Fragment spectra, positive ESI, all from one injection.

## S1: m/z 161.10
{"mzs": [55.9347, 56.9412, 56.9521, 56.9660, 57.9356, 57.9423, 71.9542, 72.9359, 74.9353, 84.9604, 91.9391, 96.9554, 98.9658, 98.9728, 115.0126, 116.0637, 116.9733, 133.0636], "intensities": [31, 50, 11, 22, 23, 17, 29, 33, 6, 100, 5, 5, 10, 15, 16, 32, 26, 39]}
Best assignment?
Likely inorganic or metal-containing ion. RT 0.8 min.

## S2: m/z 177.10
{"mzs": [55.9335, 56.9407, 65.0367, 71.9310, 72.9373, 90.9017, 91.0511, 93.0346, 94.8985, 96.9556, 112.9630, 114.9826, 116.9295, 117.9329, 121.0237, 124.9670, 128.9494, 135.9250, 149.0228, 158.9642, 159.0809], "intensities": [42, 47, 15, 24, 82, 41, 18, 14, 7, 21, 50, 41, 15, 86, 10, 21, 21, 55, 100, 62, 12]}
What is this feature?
Likely inorganic or metal-containing ion. This scan alone may not settle the call. RT 0.8 min.

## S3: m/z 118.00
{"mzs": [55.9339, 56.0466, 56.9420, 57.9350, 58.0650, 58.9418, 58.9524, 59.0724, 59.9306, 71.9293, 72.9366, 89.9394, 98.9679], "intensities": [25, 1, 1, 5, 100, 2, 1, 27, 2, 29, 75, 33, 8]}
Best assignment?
Likely inorganic or metal-containing ion. RT 0.8 min.

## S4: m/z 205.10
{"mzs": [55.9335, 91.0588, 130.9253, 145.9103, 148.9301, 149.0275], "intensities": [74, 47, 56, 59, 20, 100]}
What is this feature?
Likely inorganic or metal-containing ion. This scan alone may not settle the call. RT 0.8 min.

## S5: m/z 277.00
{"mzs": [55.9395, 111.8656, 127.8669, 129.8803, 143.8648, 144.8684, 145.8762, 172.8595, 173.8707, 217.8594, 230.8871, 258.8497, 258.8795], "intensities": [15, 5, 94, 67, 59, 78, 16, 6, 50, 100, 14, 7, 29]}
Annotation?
Likely inorganic or metal-containing ion. RT 0.8 min.

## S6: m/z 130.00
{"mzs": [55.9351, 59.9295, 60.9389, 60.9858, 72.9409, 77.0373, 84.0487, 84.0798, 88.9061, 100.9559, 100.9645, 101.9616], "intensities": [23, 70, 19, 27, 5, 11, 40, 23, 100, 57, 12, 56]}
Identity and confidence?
Likely inorganic or metal-containing ion. RT 0.9 min.

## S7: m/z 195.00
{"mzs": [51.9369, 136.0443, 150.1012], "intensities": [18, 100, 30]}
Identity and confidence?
Likely inorganic or metal-containing ion. This scan alone may not settle the call. RT 0.9 min.

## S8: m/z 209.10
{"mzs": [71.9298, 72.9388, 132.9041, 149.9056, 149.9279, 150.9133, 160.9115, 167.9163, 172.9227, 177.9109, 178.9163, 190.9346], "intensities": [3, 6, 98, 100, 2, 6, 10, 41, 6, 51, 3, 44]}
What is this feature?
Likely inorganic or metal-containing ion. RT 0.9 min.

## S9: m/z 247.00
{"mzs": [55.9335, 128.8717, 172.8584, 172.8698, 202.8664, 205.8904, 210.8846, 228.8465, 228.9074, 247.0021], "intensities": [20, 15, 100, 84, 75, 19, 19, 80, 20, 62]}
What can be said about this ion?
Likely inorganic or metal-containing ion. This scan alone may not settle the call. RT 0.9 min.

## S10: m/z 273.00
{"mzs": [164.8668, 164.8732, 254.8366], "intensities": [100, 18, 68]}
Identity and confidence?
Likely inorganic or metal-containing ion. This scan alone may not settle the call. RT 0.9 min.

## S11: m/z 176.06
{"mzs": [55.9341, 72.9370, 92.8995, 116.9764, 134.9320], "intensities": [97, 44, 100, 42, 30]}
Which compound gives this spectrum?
Likely inorganic or metal-containing ion. This scan alone may not settle the call. RT 0.9 min.

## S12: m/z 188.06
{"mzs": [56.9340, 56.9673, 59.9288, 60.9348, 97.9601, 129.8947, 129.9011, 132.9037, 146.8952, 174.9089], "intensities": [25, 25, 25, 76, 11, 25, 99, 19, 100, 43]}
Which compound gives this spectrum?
Likely inorganic or metal-containing ion. This scan alone may not settle the call. RT 0.9 min.

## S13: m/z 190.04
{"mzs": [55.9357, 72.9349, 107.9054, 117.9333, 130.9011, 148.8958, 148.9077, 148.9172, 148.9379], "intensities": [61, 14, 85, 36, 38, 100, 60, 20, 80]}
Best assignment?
Likely inorganic or metal-containing ion. This scan alone may not settle the call. RT 0.9 min.

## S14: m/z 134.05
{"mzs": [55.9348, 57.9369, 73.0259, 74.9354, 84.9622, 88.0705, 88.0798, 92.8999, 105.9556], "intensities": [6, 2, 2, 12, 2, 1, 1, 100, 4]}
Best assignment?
Likely inorganic or metal-containing ion. RT 0.9 min.

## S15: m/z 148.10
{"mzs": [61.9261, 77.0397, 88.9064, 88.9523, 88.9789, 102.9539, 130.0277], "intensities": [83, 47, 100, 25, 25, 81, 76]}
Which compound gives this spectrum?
Likely inorganic or metal-containing ion. This scan alone may not settle the call. RT 0.9 min.

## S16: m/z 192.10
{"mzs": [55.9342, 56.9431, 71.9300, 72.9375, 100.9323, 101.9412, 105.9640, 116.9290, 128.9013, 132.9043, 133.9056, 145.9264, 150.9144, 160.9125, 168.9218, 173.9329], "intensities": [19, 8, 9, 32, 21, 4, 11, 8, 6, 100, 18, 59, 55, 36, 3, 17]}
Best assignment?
Likely inorganic or metal-containing ion. RT 0.9 min.

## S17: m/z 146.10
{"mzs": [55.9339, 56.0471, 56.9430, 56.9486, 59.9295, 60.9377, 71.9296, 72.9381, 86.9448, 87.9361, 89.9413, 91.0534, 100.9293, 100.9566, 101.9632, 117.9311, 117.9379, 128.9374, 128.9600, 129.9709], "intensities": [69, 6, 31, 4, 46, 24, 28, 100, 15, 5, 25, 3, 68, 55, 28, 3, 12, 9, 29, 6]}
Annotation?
Likely inorganic or metal-containing ion. RT 0.9 min.

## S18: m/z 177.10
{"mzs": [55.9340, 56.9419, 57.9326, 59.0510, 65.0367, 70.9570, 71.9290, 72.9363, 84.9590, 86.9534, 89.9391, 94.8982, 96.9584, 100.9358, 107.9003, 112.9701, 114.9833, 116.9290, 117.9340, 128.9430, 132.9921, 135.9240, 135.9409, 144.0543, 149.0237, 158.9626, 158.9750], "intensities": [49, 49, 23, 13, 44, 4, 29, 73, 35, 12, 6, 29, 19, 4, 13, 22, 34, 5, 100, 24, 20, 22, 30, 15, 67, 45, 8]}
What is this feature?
Likely inorganic or metal-containing ion. RT 0.9 min.

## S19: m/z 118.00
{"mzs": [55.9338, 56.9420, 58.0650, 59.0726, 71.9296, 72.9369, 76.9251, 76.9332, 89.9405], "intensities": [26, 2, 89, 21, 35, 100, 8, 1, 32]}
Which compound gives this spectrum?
Likely inorganic or metal-containing ion. RT 0.9 min.

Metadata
Instrument: ABI Sciex 5600 TripleTOF
Study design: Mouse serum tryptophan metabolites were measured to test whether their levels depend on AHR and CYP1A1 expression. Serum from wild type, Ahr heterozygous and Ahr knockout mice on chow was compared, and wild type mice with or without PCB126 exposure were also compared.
Run type: standard
Sample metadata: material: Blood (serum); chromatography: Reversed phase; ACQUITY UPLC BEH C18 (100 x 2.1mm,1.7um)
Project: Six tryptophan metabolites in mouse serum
